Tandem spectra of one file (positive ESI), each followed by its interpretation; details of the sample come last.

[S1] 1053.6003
- 55.0547 | 17 C4H7+,
- 67.0547 | 24 C5H7+,
- 79.0544 | 61 C6H7+,
- 81.0337 | 100 C5H5O+,
- 81.0702 | 29 C6H9+,
- 83.0494 | 49 C5H7O+,
- 91.0544 | 29 C7H7+,
- 93.0699 | 19 C7H9+,
- 95.0492 | 49 C6H7O+,
- 95.0855 | 28 C7H11+,
- 97.0648 | 20 C6H9O+,
- 105.0698 | 30 C8H9+,
- 107.0490 | 25 C7H7O+,
- 107.0857 | 16 C8H11+,
- 117.0700 | 23 C9H9+,
- 119.0856 | 17 C9H11+,
- 123.0807 | 19 C8H11O+,
- 129.0698 | 17 C10H9+,
- 131.0856 | 33 C10H11+,
- 133.0650 | 20 C9H9O+,
- 133.1017 | 25,
- 157.1014 | 18 C12H13+
Annotation: [2M+H]+ of C24H46O12; best candidate, uncertain: O=C(CCCCCCC(=O)OCCOCCOCCOCCO)OCCOCCOCCOCCO. This ion alone may not settle the call. Estimated probability 0.54. Observed at 214 s.

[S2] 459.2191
- 55.0548 | 2,
- 73.0288 | 3,
- 79.0544 | 8 C6H7+,
- 81.0338 | 3,
- 81.0703 | 6 C6H9+,
- 83.0495 | 6 C5H7O+,
- 87.0441 | 11 C4H7O2+,
- 89.0598 | 100 C4H9O2+,
- 91.0543 | 3,
- 95.0494 | 2,
- 105.0700 | 3,
- 107.0706 | 2,
- 107.0855 | 2,
- 121.0648 | 2,
- 131.0853 | 5 C10H11+,
- 133.0650 | 3,
- 133.0860 | 48,
- 157.1023 | 2,
- 177.1124 | 8,
- 275.1106 | 13 C10H20NaO7+,
- 401.2161 | 3,
- 459.2204 | 36 C20H36NaO10+ (precursor)
Annotation: Ion formula probably C20H36NaO10+. This ion alone may not settle the call. Estimated probability 0.72. Observed at 254 s.

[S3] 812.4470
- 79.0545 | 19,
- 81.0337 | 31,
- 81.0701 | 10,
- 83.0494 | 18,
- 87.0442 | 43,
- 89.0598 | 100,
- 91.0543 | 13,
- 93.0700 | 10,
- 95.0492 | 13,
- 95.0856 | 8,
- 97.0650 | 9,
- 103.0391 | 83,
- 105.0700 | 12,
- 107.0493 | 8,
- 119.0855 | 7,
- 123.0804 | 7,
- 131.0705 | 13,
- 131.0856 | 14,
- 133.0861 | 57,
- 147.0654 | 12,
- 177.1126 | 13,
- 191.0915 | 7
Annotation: By mass alone: 147.0654 C6H11O4+, 131.0856 C10H11+, 131.0705 C6H11O3+, 123.0804 C8H11O+, 119.0855 C9H11+, 107.0493 C7H7O+, 105.0700 C8H9+, 103.0391 C4H7O3+, 97.0650 C6H9O+, 95.0856 C7H11+, 95.0492 C6H7O+, 93.0700 C7H9+, 91.0543 C7H7+, 89.0598 C4H9O2+, 87.0442 C4H7O2+, 83.0494 C5H7O+, 81.0701 C6H9+, 81.0337 C5H5O+, 79.0545 C6H7+. Observed at 201 s.

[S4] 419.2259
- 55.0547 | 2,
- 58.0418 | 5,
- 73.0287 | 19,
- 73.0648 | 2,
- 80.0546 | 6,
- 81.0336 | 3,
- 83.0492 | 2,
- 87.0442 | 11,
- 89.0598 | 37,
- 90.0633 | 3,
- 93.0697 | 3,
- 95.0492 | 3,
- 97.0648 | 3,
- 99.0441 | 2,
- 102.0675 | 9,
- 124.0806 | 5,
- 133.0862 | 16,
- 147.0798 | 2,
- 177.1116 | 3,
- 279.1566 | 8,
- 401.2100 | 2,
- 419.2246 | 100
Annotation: By mass alone: 99.0441 C5H7O2+, 97.0648 C6H9O+, 95.0492 C6H7O+, 93.0697 C7H9+, 89.0598 C4H9O2+, 87.0442 C4H7O2+, 83.0492 C5H7O+, 81.0336 C5H5O+, 73.0648 C4H9O+, 73.0287 C3H5O2+, 55.0547 C4H7+. Observed at 216 s.

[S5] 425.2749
- 67.0546 | 6 C5H7+,
- 73.0287 | 7 C3H5O2+,
- 79.0545 | 8 C6H7+,
- 81.0337 | 5 C5H5O+,
- 81.0701 | 7 C6H9+,
- 83.0494 | 8 C5H7O+,
- 87.0443 | 7 C4H7O2+,
- 89.0599 | 20 C4H9O2+,
- 91.0544 | 5 C7H7+,
- 93.0699 | 6 C7H9+,
- 95.0494 | 5 C6H7O+,
- 95.0857 | 6 C7H11+,
- 105.0697 | 5 C8H9+,
- 121.0755 | 11,
- 133.0862 | 8,
- 134.0832 | 6,
- 143.1069 | 100 C8H15O2+,
- 145.1012 | 6 C11H13+,
- 213.1481 | 9 C12H21O3+,
- 305.1718 | 12,
- 365.1565 | 4,
- 365.1943 | 16
Annotation: [M+H]+ of C20H40O9; best candidate, uncertain: CCCCCC(=O)OCCOCCOCCOCCOCCOCCOCCO. Estimated probability 0.56. Observed at 267 s.
Candidates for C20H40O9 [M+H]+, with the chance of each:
CCCCCC(=O)OCCOCCOCCOCCOCCOCCOCCO, p=0.56
something else, p=0.44

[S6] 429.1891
- 67.0545 | 2,
- 69.0339 | 2,
- 73.0286 | 5 C3H5O2+,
- 79.0546 | 4 C6H7+,
- 81.0337 | 5 C5H5O+,
- 81.0702 | 4 C6H9+,
- 83.0494 | 5 C5H7O+,
- 85.1014 | 6 C6H13+,
- 87.0443 | 5 C4H7O2+,
- 89.0598 | 26,
- 93.0701 | 4,
- 95.0857 | 2,
- 105.0700 | 4 C8H9+,
- 119.0858 | 2,
- 131.0855 | 2,
- 133.0648 | 100 C9H9O+,
- 133.0856 | 11,
- 134.0683 | 2,
- 143.1071 | 5 C8H15O2+,
- 177.1125 | 2,
- 193.0496 | 2,
- 279.1221 | 2
Annotation: Ion formula probably C24H29O7+. A better scan would help confirm this. Estimated probability 0.80. Observed at 281 s.

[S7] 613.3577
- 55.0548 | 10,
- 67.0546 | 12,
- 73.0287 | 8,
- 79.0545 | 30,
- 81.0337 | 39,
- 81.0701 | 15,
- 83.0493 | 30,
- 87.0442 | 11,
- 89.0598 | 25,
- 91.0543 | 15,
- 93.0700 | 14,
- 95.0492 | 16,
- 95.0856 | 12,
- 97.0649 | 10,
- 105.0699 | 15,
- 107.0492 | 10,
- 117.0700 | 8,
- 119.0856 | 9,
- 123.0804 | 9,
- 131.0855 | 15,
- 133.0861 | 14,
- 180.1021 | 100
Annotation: By mass alone: 131.0855 C10H11+, 123.0804 C8H11O+, 119.0856 C9H11+, 117.0700 C9H9+, 107.0492 C7H7O+, 105.0699 C8H9+, 97.0649 C6H9O+, 95.0856 C7H11+, 95.0492 C6H7O+, 93.0700 C7H9+, 91.0543 C7H7+, 89.0598 C4H9O2+, 87.0442 C4H7O2+, 83.0493 C5H7O+, 81.0701 C6H9+, 81.0337 C5H5O+, 79.0545 C6H7+, 73.0287 C3H5O2+, 67.0546 C5H7+, 55.0548 C4H7+. Observed at 257 s.

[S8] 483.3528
- 57.0341 | 8 C3H5O+,
- 59.0496 | 100 C3H7O+,
- 67.0545 | 4,
- 73.0286 | 5 C3H5O2+,
- 79.0545 | 7 C6H7+,
- 81.0337 | 6 C5H5O+,
- 81.0700 | 5 C6H9+,
- 83.0492 | 6 C5H7O+,
- 87.0442 | 11 C4H7O2+,
- 89.0598 | 26 C4H9O2+,
- 91.0542 | 5 C7H7+,
- 93.0698 | 5 C7H9+,
- 95.0491 | 4 C6H7O+,
- 97.0650 | 5 C6H9O+,
- 115.0752 | 5 C6H11O2+,
- 117.0911 | 29 C6H13O2+,
- 133.0863 | 10,
- 143.1069 | 9 C8H15O2+,
- 145.1014 | 2,
- 175.1331 | 4 C9H19O3+,
- 199.1327 | 4 C11H19O3+,
- 229.1435 | 25 C12H21O4+
Annotation: [M+H]+ of C24H50O9; probably PPG (8), CC(O)COC(C)COC(C)COC(C)COC(C)COC(C)COC(C)COC(C)CO or a near isomer. Class: Organooxygen compounds. Estimated probability 0.71. Observed at 274 s.
Candidates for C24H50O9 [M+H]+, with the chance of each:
PPG (8), CC(O)COC(C)COC(C)COC(C)COC(C)COC(C)COC(C)COC(C)CO, p=0.43
CC(O)COC(C)COC(C)COC(C)COCC(C)OCC(C)OCC(C)OCC(C)O, p=0.05
OCCCOCCCOCCCOCCCOCCCOCCCOCCCOCCCO, p=0.04
CC(O)COCC(C)OC(C)(C)OC(C)COCC(C)OC(C)(C)OC(C)COCC(C)O, p=0.03
something else, p=0.45

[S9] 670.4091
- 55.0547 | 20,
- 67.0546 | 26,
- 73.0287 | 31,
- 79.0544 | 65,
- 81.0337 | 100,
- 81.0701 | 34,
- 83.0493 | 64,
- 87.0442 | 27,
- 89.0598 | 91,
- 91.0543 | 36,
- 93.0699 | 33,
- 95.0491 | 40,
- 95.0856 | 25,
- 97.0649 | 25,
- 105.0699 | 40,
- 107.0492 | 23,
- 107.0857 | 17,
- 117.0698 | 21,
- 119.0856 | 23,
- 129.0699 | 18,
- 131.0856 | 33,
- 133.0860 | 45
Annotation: By mass alone: 131.0856 C10H11+, 129.0699 C10H9+, 119.0856 C9H11+, 117.0698 C9H9+, 107.0857 C8H11+, 107.0492 C7H7O+, 105.0699 C8H9+, 97.0649 C6H9O+, 95.0856 C7H11+, 95.0491 C6H7O+, 93.0699 C7H9+, 91.0543 C7H7+, 89.0598 C4H9O2+, 87.0442 C4H7O2+, 83.0493 C5H7O+, 81.0701 C6H9+, 81.0337 C5H5O+, 79.0544 C6H7+, 73.0287 C3H5O2+, 67.0546 C5H7+, 55.0547 C4H7+. Formula candidates: C35H61NO9P+ (score 0.32, explains 100%). Observed at 273 s.

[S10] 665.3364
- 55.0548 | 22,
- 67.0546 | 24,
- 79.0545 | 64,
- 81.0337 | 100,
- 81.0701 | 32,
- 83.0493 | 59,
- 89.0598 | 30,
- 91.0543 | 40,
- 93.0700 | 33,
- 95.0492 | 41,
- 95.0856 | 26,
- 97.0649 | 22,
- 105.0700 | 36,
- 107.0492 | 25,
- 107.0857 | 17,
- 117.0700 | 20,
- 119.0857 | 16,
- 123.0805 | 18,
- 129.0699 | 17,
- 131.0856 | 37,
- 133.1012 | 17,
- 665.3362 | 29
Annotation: By mass alone: 131.0856 C10H11+, 129.0699 C10H9+, 123.0805 C8H11O+, 119.0857 C9H11+, 117.0700 C9H9+, 107.0857 C8H11+, 107.0492 C7H7O+, 105.0700 C8H9+, 97.0649 C6H9O+, 95.0856 C7H11+, 95.0492 C6H7O+, 93.0700 C7H9+, 91.0543 C7H7+, 89.0598 C4H9O2+, 83.0493 C5H7O+, 81.0701 C6H9+, 81.0337 C5H5O+, 79.0545 C6H7+, 67.0546 C5H7+, 55.0548 C4H7+. Formula candidates: C31H53O15+ (score 0.48, explains 100%). Observed at 248 s.

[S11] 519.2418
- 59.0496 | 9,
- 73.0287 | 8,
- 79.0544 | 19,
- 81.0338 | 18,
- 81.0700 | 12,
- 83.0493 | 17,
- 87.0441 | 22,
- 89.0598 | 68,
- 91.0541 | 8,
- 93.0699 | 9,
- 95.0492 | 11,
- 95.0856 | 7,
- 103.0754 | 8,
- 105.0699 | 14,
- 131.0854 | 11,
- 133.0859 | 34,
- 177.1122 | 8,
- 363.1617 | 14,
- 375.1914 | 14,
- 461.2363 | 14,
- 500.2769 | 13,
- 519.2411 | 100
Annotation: By mass alone: 131.0854 C10H11+, 105.0699 C8H9+, 103.0754 C5H11O2+, 95.0856 C7H11+, 95.0492 C6H7O+, 93.0699 C7H9+, 91.0541 C7H7+, 89.0598 C4H9O2+, 87.0441 C4H7O2+, 83.0493 C5H7O+, 81.0700 C6H9+, 81.0338 C5H5O+, 79.0544 C6H7+, 73.0287 C3H5O2+, 59.0496 C3H7O+. Observed at 224 s.

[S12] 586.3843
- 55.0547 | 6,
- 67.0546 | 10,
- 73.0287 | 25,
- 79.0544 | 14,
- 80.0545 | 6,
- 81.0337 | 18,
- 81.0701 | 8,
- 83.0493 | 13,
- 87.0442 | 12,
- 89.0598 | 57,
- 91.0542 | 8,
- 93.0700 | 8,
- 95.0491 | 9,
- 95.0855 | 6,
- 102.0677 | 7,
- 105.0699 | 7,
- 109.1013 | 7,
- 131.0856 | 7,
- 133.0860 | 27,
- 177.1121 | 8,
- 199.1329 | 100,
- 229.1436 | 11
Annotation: By mass alone: 131.0856 C10H11+, 109.1013 C8H13+, 105.0699 C8H9+, 95.0855 C7H11+, 95.0491 C6H7O+, 93.0700 C7H9+, 91.0542 C7H7+, 89.0598 C4H9O2+, 87.0442 C4H7O2+, 83.0493 C5H7O+, 81.0701 C6H9+, 81.0337 C5H5O+, 79.0544 C6H7+, 73.0287 C3H5O2+, 67.0546 C5H7+, 55.0547 C4H7+. Observed at 261 s.

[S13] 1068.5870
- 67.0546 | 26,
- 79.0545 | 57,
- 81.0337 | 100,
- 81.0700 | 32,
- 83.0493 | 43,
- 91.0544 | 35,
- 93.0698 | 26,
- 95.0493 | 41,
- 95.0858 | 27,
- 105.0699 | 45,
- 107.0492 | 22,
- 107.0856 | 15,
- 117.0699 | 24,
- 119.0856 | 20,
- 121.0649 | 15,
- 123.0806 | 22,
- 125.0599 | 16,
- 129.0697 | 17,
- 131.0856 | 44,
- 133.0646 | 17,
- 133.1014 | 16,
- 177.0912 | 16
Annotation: By mass alone: 131.0856 C10H11+, 129.0697 C10H9+, 125.0599 C7H9O2+, 123.0806 C8H11O+, 121.0649 C8H9O+, 119.0856 C9H11+, 117.0699 C9H9+, 107.0856 C8H11+, 107.0492 C7H7O+, 105.0699 C8H9+, 95.0858 C7H11+, 95.0493 C6H7O+, 93.0698 C7H9+, 91.0544 C7H7+, 83.0493 C5H7O+, 81.0700 C6H9+, 81.0337 C5H5O+, 79.0545 C6H7+, 67.0546 C5H7+. Observed at 217 s.

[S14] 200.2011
- 55.0547 | 22 C4H7+,
- 58.0418 | 19,
- 67.0546 | 12 C5H7+,
- 69.0702 | 16 C5H9+,
- 73.0288 | 100,
- 74.0966 | 7 C4H12N+,
- 83.0858 | 100 C6H11+,
- 84.0806 | 5 C5H10N+,
- 86.0966 | 7 C5H12N+,
- 87.0441 | 6,
- 88.0758 | 7 C4H10NO+,
- 89.0598 | 32,
- 93.0701 | 6 C7H9+,
- 95.0855 | 16 C7H11+,
- 99.0440 | 6,
- 102.0913 | 6 C5H12NO+,
- 111.0805 | 33,
- 121.0646 | 6,
- 139.0758 | 12,
- 157.0864 | 6,
- 175.0967 | 7,
- 200.2015 | 69 C12H26NO+ (precursor)
Annotation: Ion formula probably C12H26NO+. Estimated probability 0.60. Observed at 205 s.

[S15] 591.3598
- 55.0548 | 14 C4H7+,
- 67.0546 | 15 C5H7+,
- 73.0287 | 14 C3H5O2+,
- 79.0545 | 40 C6H7+,
- 81.0337 | 52 C5H5O+,
- 81.0701 | 20 C6H9+,
- 83.0493 | 40 C5H7O+,
- 87.0442 | 19 C4H7O2+,
- 89.0598 | 100 C4H9O2+,
- 91.0543 | 24 C7H7+,
- 93.0699 | 19 C7H9+,
- 95.0491 | 21 C6H7O+,
- 95.0856 | 15 C7H11+,
- 97.0648 | 18 C6H9O+,
- 105.0699 | 20 C8H9+,
- 107.0493 | 14 C7H7O+,
- 117.0699 | 11 C9H9+,
- 119.0857 | 10 C9H11+,
- 123.0803 | 11 C8H11O+,
- 131.0856 | 20 C10H11+,
- 133.0860 | 48,
- 177.1126 | 10
Annotation: [M+H]+ of C26H54O14; a weak lead is HO-PEG13-OH, OCCOCCOCCOCCOCCOCCOCCOCCOCCOCCOCCOCCOCCO or something close to it. Estimated probability 0.51. Observed at 251 s.
Candidates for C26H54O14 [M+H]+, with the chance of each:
HO-PEG13-OH, OCCOCCOCCOCCOCCOCCOCCOCCOCCOCCOCCOCCOCCO, p=0.18
something else, p=0.82

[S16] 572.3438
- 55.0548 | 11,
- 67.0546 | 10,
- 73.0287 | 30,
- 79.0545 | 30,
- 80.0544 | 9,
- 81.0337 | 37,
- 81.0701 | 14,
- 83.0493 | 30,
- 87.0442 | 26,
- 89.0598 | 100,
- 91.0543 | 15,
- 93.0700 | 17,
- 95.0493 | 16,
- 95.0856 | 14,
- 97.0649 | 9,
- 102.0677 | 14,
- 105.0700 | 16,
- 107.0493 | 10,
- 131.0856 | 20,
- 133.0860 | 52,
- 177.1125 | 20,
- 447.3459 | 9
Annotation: Formula candidates: C29H50NO10+ (score 0.55, explains 100%). Under C29H50NO10+: fragment formulas: 447.3459 C28H47O4+, 131.0856 C10H11+, 107.0493 C7H7O+, 105.0700 C8H9+, 97.0649 C6H9O+, 95.0856 C7H11+, 95.0493 C6H7O+, 93.0700 C7H9+, 91.0543 C7H7+, 89.0598 C4H9O2+, 87.0442 C4H7O2+, 83.0493 C5H7O+, 81.0701 C6H9+, 81.0337 C5H5O+, 79.0545 C6H7+, 73.0287 C3H5O2+, 67.0546 C5H7+, 55.0548 C4H7+. Observed at 250 s.

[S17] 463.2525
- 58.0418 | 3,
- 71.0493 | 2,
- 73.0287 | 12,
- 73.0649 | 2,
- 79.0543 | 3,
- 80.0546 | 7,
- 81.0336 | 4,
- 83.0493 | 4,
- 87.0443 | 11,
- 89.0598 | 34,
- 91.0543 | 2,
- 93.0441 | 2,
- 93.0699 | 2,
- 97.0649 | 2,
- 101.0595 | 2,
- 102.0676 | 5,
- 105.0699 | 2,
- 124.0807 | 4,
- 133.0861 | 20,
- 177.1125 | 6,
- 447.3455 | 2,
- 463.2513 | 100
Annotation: By mass alone: 97.0649 C6H9O+, 91.0543 C7H7+, 89.0598 C4H9O2+, 87.0443 C4H7O2+, 83.0493 C5H7O+, 81.0336 C5H5O+, 79.0543 C6H7+, 73.0287 C3H5O2+, 71.0493 C4H7O+. Formula candidates: C22H39O10+ (score 0.39, explains 84%). Observed at 221 s.

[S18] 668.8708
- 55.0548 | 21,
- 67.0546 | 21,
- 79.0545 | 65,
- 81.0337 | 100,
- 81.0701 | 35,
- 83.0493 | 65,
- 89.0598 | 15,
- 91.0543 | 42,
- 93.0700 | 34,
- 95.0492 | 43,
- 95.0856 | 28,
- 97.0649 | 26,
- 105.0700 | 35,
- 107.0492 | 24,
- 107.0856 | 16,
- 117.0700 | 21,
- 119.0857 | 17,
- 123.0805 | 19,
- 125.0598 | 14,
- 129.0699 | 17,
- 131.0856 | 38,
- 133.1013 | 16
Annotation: By mass alone: 131.0856 C10H11+, 129.0699 C10H9+, 125.0598 C7H9O2+, 123.0805 C8H11O+, 119.0857 C9H11+, 117.0700 C9H9+, 107.0856 C8H11+, 107.0492 C7H7O+, 105.0700 C8H9+, 97.0649 C6H9O+, 95.0856 C7H11+, 95.0492 C6H7O+, 93.0700 C7H9+, 91.0543 C7H7+, 89.0598 C4H9O2+, 83.0493 C5H7O+, 81.0701 C6H9+, 81.0337 C5H5O+, 79.0545 C6H7+, 67.0546 C5H7+, 55.0548 C4H7+. Observed at 251 s.

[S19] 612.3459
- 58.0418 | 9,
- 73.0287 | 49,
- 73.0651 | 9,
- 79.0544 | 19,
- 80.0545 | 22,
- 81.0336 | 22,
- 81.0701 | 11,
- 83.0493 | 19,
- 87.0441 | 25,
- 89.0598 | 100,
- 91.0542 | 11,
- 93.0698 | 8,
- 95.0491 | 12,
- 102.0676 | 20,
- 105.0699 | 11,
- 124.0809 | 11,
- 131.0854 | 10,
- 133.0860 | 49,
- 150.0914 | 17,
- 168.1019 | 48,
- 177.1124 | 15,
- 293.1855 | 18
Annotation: By mass alone: 150.0914 C9H12NO+, 131.0854 C10H11+, 105.0699 C8H9+, 95.0491 C6H7O+, 93.0698 C7H9+, 91.0542 C7H7+, 89.0598 C4H9O2+, 87.0441 C4H7O2+, 83.0493 C5H7O+, 81.0701 C6H9+, 81.0336 C5H5O+, 79.0544 C6H7+, 73.0651 C4H9O+, 73.0287 C3H5O2+. Observed at 270 s.

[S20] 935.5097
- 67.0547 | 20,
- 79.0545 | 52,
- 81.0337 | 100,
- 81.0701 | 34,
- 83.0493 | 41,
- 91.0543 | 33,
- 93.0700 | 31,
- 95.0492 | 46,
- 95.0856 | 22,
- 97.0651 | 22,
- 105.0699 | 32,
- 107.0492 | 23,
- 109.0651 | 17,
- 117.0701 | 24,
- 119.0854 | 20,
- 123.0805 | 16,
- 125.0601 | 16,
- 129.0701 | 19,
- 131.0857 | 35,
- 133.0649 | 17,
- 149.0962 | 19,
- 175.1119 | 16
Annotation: By mass alone: 149.0962 C10H13O+, 131.0857 C10H11+, 129.0701 C10H9+, 125.0601 C7H9O2+, 123.0805 C8H11O+, 119.0854 C9H11+, 117.0701 C9H9+, 109.0651 C7H9O+, 107.0492 C7H7O+, 105.0699 C8H9+, 97.0651 C6H9O+, 95.0856 C7H11+, 95.0492 C6H7O+, 93.0700 C7H9+, 91.0543 C7H7+, 83.0493 C5H7O+, 81.0701 C6H9+, 81.0337 C5H5O+, 79.0545 C6H7+, 67.0547 C5H7+. Observed at 209 s.

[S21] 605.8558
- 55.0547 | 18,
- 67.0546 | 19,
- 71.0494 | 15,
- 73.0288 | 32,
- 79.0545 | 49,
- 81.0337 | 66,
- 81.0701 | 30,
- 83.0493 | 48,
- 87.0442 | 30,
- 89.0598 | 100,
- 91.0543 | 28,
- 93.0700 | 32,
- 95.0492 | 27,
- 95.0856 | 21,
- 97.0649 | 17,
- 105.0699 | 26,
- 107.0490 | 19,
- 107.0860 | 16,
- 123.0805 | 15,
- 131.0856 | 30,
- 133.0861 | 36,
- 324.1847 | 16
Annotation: By mass alone: 131.0856 C10H11+, 123.0805 C8H11O+, 107.0860 C8H11+, 107.0490 C7H7O+, 105.0699 C8H9+, 97.0649 C6H9O+, 95.0856 C7H11+, 95.0492 C6H7O+, 93.0700 C7H9+, 91.0543 C7H7+, 89.0598 C4H9O2+, 87.0442 C4H7O2+, 83.0493 C5H7O+, 81.0701 C6H9+, 81.0337 C5H5O+, 79.0545 C6H7+, 73.0288 C3H5O2+, 71.0494 C4H7O+, 67.0546 C5H7+, 55.0547 C4H7+. Observed at 280 s.

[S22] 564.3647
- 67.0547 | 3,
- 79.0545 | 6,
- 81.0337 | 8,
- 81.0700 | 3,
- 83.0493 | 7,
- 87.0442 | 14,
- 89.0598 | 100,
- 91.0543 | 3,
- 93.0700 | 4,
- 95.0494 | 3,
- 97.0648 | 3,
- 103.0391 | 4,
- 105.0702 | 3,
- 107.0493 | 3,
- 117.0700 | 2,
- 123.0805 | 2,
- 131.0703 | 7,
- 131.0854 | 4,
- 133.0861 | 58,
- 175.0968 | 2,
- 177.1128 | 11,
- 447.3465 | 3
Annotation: By mass alone: 131.0703 C6H11O3+, 89.0598 C4H9O2+, 87.0442 C4H7O2+, 83.0493 C5H7O+, 81.0337 C5H5O+, 79.0545 C6H7+. Formula candidates: C28H55NO8P+ (score 0.27, explains 100%). Observed at 205 s.

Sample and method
Sample origin: Homo sapiens
MS platform: Q Exactive
This injection: swab type: S1; material: feces; method: C18 RP-UHPLC Q Exactive positive; extract: 50% methanol
Title: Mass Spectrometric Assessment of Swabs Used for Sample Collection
Keywords: Swab, metabolomics, GNPS, feces
